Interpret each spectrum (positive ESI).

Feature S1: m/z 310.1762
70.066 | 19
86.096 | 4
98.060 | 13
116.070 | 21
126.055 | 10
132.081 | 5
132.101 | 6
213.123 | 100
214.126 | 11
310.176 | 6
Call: Likely Pro-Pro-Pro, O=C(O)C1CCCN1C(=O)C1CCCN1C(=O)C1CCCN1 or a close isomer (C15H23N3O4, [M+H]+). Likely class: Polypeptides. Confidence 0.75. tR 0.4 min.
Peak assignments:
  310.176 C15H24N3O4+ precursor
  213.123 C10H17N2O3+ loss of C5H7NO
  132.101 C6H14NO2+
  132.081 C9H10N+
  126.055 C6H8NO2+
  116.070 C5H10NO2+
  98.060 C5H8NO+
  70.066 C4H8N+
Possible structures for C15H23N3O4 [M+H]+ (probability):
  Pro-Pro-Pro, O=C(O)C1CCCN1C(=O)C1CCCN1C(=O)C1CCCN1 (0.75)
  none of these (0.25)

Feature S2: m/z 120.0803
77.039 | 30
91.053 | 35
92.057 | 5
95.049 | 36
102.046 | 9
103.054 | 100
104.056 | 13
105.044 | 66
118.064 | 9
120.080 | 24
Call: Ion formula C8H10N+; adduct and structure open. A better scan would help confirm this. Confidence 0.92. tR 0.5 min.
Peak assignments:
  120.080 C8H10N+ precursor
  103.054 C8H7+ loss of NH3
  91.053 C7H7+ loss of CH3N
  77.039 C6H5+ loss of C2H5N

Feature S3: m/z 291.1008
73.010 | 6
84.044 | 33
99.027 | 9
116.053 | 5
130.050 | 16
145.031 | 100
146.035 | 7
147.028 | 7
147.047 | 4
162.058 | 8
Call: [M+H]+ of C11H18N2O5S; best candidate, uncertain: CC=CSCC(NC(=O)CCC(N)C(=O)O)C(=O)O. Confidence 0.64. tR 1.2 min.
Peak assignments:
  162.058 C6H12NO2S+
  147.047 C6H11O2S+
  147.028 C5H7O5+
  145.031 C6H9O2S+
  130.050 C5H8NO3+
  116.053 C5H10NS+
  99.027 C5H7S+
  84.044 C4H6NO+
  73.010 C3H5S+
Possible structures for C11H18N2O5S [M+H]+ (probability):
  CC=CSCC(NC(=O)CCC(N)C(=O)O)C(=O)O (0.64)
  none of these (0.36)

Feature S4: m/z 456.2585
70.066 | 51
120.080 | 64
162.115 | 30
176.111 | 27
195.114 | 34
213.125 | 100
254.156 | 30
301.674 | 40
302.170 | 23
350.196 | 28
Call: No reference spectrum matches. No formula scored well. Small ions: 120.080 C8H10N+. tR 2.9 min.

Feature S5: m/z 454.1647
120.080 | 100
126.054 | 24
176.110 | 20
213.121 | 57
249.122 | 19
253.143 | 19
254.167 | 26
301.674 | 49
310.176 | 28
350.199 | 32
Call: Ion C20H28N3O7S+, likely [M+H]+ of C20H27N3O7S; structure open. A better scan would help confirm this. Confidence 0.76. tR 3.0 min.
Peak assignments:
  310.176 C15H24N3O4+
  254.167 C13H24N3S+
  253.143 C14H21O4+
  176.110 C8H18NOS+
  126.054 C6H8NO2+
  120.080 C8H10N+
Possible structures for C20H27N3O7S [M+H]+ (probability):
  C=CC[S+]([O-])CC(NC(=O)C(Cc1ccccc1)NC(=O)CCC(N)C(=O)O)C(=O)O (in silico) (0.11)
  none of these (0.89)

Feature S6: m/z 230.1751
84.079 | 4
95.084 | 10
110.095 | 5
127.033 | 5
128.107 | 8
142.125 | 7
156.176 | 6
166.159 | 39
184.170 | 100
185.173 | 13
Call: Ion C12H24NO3+, likely [M+H]+ of C12H23NO3; structure open. A better scan would help confirm this. Confidence 0.92. tR 3.4 min.
Peak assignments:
  184.170 C11H22NO+ loss of CH2O2
  166.159 C11H20N+ loss of CH2O2 + H2O
  128.107 C7H14NO+

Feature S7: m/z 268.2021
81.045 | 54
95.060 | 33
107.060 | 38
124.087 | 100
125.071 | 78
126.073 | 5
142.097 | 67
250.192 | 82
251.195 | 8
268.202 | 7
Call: [M+H]+ of C14H25N3O2; best candidate, uncertain: CCCCCCCC(=O)NC(CO)Cc1cnc[nH]1. Likely class: Fatty Acyls. Confidence 0.64. tR 3.9 min.
Peak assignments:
  268.202 C14H26N3O2+ precursor
  250.192 C14H24N3O+ loss of H2O
  142.097 C6H12N3O+
  125.071 C6H9N2O+
  124.087 C6H10N3+
  107.060 C6H7N2+
  95.060 C5H7N2+
  81.045 C4H5N2+
Possible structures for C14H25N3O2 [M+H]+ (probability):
  CCCCCCCC(=O)NC(CO)Cc1cnc[nH]1 (0.64)
  none of these (0.36)

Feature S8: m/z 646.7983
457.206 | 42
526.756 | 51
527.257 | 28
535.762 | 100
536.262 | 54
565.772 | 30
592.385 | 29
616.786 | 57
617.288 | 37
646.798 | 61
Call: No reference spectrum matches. No formula scored well. Neutral losses: CH2O to 616.786. tR 4.0 min.

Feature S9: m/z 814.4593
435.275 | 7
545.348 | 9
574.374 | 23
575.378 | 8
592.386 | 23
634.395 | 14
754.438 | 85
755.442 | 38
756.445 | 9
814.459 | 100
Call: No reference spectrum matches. No formula scored well. Neutral losses: C2H4O2 to 754.438, C6H12O6 to 634.395. tR 4.1 min.

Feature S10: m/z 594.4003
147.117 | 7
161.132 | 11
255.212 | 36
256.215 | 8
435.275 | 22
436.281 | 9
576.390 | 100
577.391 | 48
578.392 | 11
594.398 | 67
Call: Ion C33H56NO8+, likely [M+H]+ of C33H55NO8; structure open. tR 4.2 min.

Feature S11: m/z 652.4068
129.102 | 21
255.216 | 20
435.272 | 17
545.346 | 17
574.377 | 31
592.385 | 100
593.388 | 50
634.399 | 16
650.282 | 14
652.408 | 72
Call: Ion formula probably C35H58NO10+. A better scan would help confirm this. tR 4.2 min.

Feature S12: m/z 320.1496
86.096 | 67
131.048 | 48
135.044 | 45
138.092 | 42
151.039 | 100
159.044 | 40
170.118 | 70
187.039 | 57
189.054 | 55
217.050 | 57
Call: [M+H]+ of C17H21NO5; best candidate, uncertain: O=C(C=CC(O)C(O)c1ccc2c(c1)OCO2)N1CCCCC1. Confidence 0.56. tR 4.3 min.
Peak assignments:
  217.050 C12H9O4+
  189.054 C11H9O3+
  187.039 C11H7O3+
  170.118 C9H16NO2+
  159.044 C10H7O2+
  151.039 C8H7O3+
  138.092 C8H12NO+
  135.044 C8H7O2+
  131.048 C9H7O+
  86.096 C5H12N+
Possible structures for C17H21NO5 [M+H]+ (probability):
  O=C(C=CC(O)C(O)c1ccc2c(c1)OCO2)N1CCCCC1 (0.56)
  O=C(C(O)C(O)C=Cc1ccc2c(c1)OCO2)N1CCCCC1 (0.08)
  none of these (0.36)

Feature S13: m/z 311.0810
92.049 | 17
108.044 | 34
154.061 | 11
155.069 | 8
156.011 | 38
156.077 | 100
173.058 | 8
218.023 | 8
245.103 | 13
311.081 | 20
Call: [M+H]+ of C12H14N4O4S, probably Sulfadimethoxine, COc1cc(NS(=O)(=O)c2ccc(N)cc2)nc(OC)n1. Likely class: Benzene and substituted derivatives. Confidence 0.79. tR 4.3 min.
Peak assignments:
  311.081 C12H15N4O4S+ precursor
  245.103 C12H13N4O2+ loss of H2O2S
  218.023 C6H8N3O4S+ (*S(=O)(=O)Nc1cc(OC)nc(OC)n1)
  156.077 C6H10N3O2+ (*Nc1cc(OC)nc(OC)n1)
  156.011 C6H6NO2S+ (*S(=O)(=O)c1ccc(N)cc1)
  154.061 C6H8N3O2+ (*Nc1cc(OC)nc(OC)n1)
  108.044 C6H6NO+
  92.049 C6H6N+ (*c1ccc(N)cc1)
Possible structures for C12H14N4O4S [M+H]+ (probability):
  Sulfadimethoxine, COc1cc(NS(=O)(=O)c2ccc(N)cc2)nc(OC)n1 (0.79)
  sulphamoprine, COc1cc(OC)nc(NS(=O)(=O)c2ccc(N)cc2)n1 (0.09)
  Sulfadoxine, COc1ncnc(NS(=O)(=O)c2ccc(N)cc2)c1OC (0.05)
  none of these (0.07)

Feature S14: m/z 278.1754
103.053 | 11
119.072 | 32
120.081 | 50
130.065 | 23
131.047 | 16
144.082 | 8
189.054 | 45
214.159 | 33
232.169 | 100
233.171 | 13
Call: Ion formula probably C16H24NO3+. This ion alone may not settle the call. Confidence 0.63. tR 4.4 min.
Peak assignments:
  232.169 C15H22NO+ loss of CH2O2
  214.159 C15H20N+ loss of CH2O2 + H2O
  130.065 C9H8N+
  120.081 C8H10N+

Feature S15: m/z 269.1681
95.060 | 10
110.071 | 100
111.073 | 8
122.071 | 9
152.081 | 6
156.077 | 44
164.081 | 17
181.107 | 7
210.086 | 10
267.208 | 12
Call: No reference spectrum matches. No formula scored well. Small ions: 95.060 C5H7N2+. tR 4.6 min.

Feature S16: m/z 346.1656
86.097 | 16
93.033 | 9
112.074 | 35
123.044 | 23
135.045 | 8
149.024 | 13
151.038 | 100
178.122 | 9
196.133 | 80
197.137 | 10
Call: Ion C19H24NO5+, likely [M+H]+ of C19H23NO5; structure open. Confidence 0.88. tR 4.6 min.
Peak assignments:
  196.133 C11H18NO2+
  178.122 C11H16NO+
  151.038 C8H7O3+
  149.024 C8H5O3+
  123.044 C7H7O2+
  93.033 C6H5O+
  86.097 C5H12N+
Possible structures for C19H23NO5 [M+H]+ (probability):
  O=C(C=CC=CC(O)C(O)c1ccc2c(c1)OCO2)N1CCCCC1 (in silico) (0.17)
  none of these (0.83)

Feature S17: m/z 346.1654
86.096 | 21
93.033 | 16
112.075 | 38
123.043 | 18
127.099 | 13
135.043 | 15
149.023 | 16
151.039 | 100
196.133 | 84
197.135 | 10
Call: Ion C19H24NO5+, likely [M+H]+ of C19H23NO5; structure open. Confidence 0.88. tR 4.7 min.
Peak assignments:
  196.133 C11H18NO2+
  151.039 C8H7O3+
  149.023 C8H5O3+
  135.043 C8H7O2+
  123.043 C7H7O2+
  112.075 C6H10NO+
  93.033 C6H5O+
  86.096 C5H12N+
Possible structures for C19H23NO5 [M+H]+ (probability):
  O=C(C=CC=CC(O)C(O)c1ccc2c(c1)OCO2)N1CCCCC1 (in silico) (0.17)
  none of these (0.83)

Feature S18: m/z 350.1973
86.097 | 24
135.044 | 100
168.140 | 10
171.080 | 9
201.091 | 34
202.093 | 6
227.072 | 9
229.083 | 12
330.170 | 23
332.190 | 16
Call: Ion C19H28NO5+, likely [M+H]+ of C19H27NO5; structure open. Likely class: Benzodioxoles. Confidence 0.84. tR 4.7 min.
Peak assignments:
  201.091 C13H13O2+
  171.080 C12H11O+
  135.044 C8H7O2+
  86.097 C5H12N+
Possible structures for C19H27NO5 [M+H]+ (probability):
  O=C(CCCCC(O)C(O)c1ccc2c(c1)OCO2)N1CCCCC1 (in silico) (0.19)
  none of these (0.81)

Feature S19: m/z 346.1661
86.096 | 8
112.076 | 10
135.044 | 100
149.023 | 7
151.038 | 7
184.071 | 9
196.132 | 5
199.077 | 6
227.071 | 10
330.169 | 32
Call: Ion C19H24NO5+, likely [M+H]+ of C19H23NO5; structure open. A better scan would help confirm this. Confidence 0.80. tR 4.7 min.
Peak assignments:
  227.071 C14H11O3+
  196.132 C11H18NO2+
  151.038 C8H7O3+
  149.023 C8H5O3+
  135.044 C8H7O2+
  112.076 C6H10NO+
  86.096 C5H12N+
Possible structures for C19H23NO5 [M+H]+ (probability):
  O=C(C=CC=CC(O)C(O)c1ccc2c(c1)OCO2)N1CCCCC1 (in silico) (0.13)
  none of these (0.87)

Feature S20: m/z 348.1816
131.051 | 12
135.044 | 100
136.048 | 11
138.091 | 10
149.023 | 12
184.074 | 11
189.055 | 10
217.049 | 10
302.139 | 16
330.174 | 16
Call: Ion C19H26NO5+, likely [M+H]+ of C19H25NO5; structure open. Confidence 0.71. tR 4.8 min.
Peak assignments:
  302.139 C17H20NO4+ loss of C2H6O
  217.049 C12H9O4+
  189.055 C11H9O3+
  149.023 C8H5O3+
  138.091 C8H12NO+
  135.044 C8H7O2+

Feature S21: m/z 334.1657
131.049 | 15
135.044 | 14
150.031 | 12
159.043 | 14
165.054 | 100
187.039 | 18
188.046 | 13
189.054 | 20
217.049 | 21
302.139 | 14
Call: [M+H]+ of C18H23NO5; best candidate, uncertain: COC(c1ccc2c(c1)OCO2)C(O)C=CC(=O)N1CCCCC1. Likely class: Benzodioxoles. Confidence 0.56. tR 4.9 min.
Peak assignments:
  302.139 C17H20NO4+ loss of CH4O
  217.049 C12H9O4+
  189.054 C11H9O3+
  188.046 C11H8O3+•
  187.039 C11H7O3+
  165.054 C9H9O3+
  159.043 C10H7O2+
  150.031 C8H6O3+•
  135.044 C8H7O2+
  131.049 C9H7O+
Possible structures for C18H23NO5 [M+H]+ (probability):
  COC(c1ccc2c(c1)OCO2)C(O)C=CC(=O)N1CCCCC1 (0.56)
  none of these (0.44)

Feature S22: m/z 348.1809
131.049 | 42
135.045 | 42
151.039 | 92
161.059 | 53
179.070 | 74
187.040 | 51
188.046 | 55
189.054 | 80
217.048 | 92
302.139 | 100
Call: Ion C19H26NO5+, likely [M+H]+ of C19H25NO5; structure open. Confidence 0.76. tR 5.3 min.
Peak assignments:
  302.139 C17H20NO4+ loss of C2H6O
  217.048 C12H9O4+
  189.054 C11H9O3+
  188.046 C11H8O3+•
  179.070 C10H11O3+
  161.059 C10H9O2+
  151.039 C8H7O3+
  135.045 C8H7O2+
  131.049 C9H7O+
Possible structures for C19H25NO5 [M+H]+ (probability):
  CCOC(c1ccc2c(c1)OCO2)C(O)C=CC(=O)N1CCCCC1 (in silico) (0.13)
  none of these (0.87)

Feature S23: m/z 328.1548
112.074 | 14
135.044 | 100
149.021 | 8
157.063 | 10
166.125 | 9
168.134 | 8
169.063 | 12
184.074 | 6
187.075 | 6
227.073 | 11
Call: Ion C19H22NO4+, likely [M+H]+ of C19H21NO4; structure open. A better scan would help confirm this. Confidence 0.76. tR 5.3 min.
Peak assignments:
  227.073 C17H9N+•
  187.075 C12H11O2+
  135.044 C8H7O2+

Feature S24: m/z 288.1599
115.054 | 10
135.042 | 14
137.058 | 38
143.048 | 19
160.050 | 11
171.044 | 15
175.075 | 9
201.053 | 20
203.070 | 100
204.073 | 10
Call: Ion formula probably C17H22NO3+. This ion alone may not settle the call. Confidence 0.59. tR 5.3 min.
Peak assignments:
  203.070 C12H11O3+ loss of C5H11N
  175.075 C11H11O2+
  171.044 C11H7O2+
  143.048 C10H7O+
  115.054 C9H7+

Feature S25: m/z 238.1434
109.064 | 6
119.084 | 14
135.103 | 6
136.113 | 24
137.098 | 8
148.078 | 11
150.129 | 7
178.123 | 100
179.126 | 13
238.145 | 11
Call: Ion C13H20NO3+, likely [M+H]+ of C13H19NO3; structure open. A better scan would help confirm this. Confidence 0.79. tR 5.4 min.
Peak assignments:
  238.145 C13H20NO3+ precursor
  178.123 C11H16NO+ loss of C2H4O2
  109.064 C7H9O+

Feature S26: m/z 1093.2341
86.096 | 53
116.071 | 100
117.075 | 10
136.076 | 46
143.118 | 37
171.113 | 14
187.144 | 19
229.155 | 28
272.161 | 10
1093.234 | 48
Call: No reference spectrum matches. No formula scored well. Small ions: 143.118 C7H15N2O+, 136.076 C8H10NO+, 116.071 C5H10NO2+, 86.096 C5H12N+. tR 5.5 min.

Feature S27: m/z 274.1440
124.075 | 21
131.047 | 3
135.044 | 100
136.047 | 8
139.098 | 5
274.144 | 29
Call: [M+H]+ of C16H19NO3, probably Piperamide-C5:1, O=C(C=CCCc1ccc2c(c1)OCO2)N1CCCC1. Confidence 0.71. tR 5.5 min.
Peak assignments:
  274.144 C16H20NO3+ precursor
  135.044 C8H7O2+ methylenedioxybenzyl or methoxybenzoyl
  124.075 C7H10NO+ (*C=CC(=O)N1CCCC1)
Possible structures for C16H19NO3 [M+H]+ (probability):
  Piperamide-C5:1, O=C(C=CCCc1ccc2c(c1)OCO2)N1CCCC1 (0.71)
  none of these (0.29)

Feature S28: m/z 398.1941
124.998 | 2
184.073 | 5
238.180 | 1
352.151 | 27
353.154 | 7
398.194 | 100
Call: Ion formula probably C21H29NNaO5+. Confidence 0.72. tR 5.8 min.
Peak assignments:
  398.194 C21H29NNaO5+ precursor
  352.151 C19H23NNaO4+ loss of C2H6O
  238.180 C14H24NO2+
Possible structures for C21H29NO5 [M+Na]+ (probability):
  CCOC1OC(C(=O)N2CCOCC2)=CC(c2ccccc2)C1CCCO (0.23)
  none of these (0.77)

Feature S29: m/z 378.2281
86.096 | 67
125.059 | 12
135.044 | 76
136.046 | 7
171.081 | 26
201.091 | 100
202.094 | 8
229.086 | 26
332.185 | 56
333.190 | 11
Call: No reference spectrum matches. Formula candidates: C21H32NO5+, score 0.77. If C21H32NO5+: main product ions: 332.185 C19H26NO4+, 201.091 C13H13O2+, 171.081 C12H11O+, 135.044 C8H7O2+, 125.059 C7H9O2+, 86.096 C5H12N+. Neutral losses: C2H6O to 332.185. tR 5.8 min.

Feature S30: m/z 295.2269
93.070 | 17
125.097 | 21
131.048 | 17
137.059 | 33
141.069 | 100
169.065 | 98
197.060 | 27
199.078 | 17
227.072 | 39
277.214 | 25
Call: Ion formula C18H31O3+; adduct and structure open. A better scan would help confirm this. tR 6.1 min.

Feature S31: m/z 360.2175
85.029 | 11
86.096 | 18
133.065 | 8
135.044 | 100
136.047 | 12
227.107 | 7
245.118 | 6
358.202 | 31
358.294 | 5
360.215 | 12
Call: Ion formula probably C21H30NO4+. Confidence 0.86. tR 6.3 min.
Peak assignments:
  360.215 C21H30NO4+ precursor
  227.107 C15H15O2+
  135.044 C8H7O2+
  133.065 C9H9O+
  86.096 C5H12N+
  85.029 C4H5O2+

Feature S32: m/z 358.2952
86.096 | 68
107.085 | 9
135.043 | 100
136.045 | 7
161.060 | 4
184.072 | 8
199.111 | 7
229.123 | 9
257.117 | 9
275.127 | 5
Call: Ion formula probably C20H40NO4+. Confidence 0.69. tR 6.4 min.
Peak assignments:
  135.043 C8H7O2+
  107.085 C8H11+
  86.096 C5H12N+

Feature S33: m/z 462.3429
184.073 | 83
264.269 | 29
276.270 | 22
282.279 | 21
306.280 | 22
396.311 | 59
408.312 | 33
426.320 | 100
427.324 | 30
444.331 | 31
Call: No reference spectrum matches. Formula candidates: C24H48NO7+, score 0.89. If right, neutral C24H47NO7, [M+H]+. If C24H48NO7+: main product ions: 444.331 C24H46NO6+, 426.320 C24H44NO5+, 396.311 C23H42NO4+, 282.279 C18H36NO+. Neutral losses: H2O to 444.331, 2 H2O to 426.320, C6H12O6 to 282.279. tR 6.4 min.

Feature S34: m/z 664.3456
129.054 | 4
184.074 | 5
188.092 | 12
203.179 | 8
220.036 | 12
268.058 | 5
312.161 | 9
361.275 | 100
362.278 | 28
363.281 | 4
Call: Ion C31H55NO12P+, likely [M+H]+ of C31H54NO12P; structure open. Confidence 0.87. tR 6.6 min.
Peak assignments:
  268.058 C8H15NO7P+
  220.036 C7H11NO5P+
  203.179 C15H23+
  188.092 C8H14NO4+
  129.054 C6H9O3+
Possible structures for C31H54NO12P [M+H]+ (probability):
  CCCCCC=CCC=CCC=CCC=CCCCC(=O)OC(CO)COP(=O)(O)OCCNCC1(O)OCC(O)C(O)C1O (in silico) (0.15)
  CCCCCC=CCC=CCC=CCC=CCCCC(=O)OCC(O)COP(=O)(O)OCCNCC1(O)OCC(O)C(O)C1O (in silico) (0.06)
  none of these (0.79)

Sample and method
Source given for the study: food metagenome
Instrument: maXis
Material: Egg_omelet_or_scrambled_egg_with_meat_made_without_fat
Method: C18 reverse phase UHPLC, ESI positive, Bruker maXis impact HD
Extract: ethanol-water (19:1)
Setting: solid material, frozen
Project: GFOP - Food - Beverage - Data set 1
MassIVE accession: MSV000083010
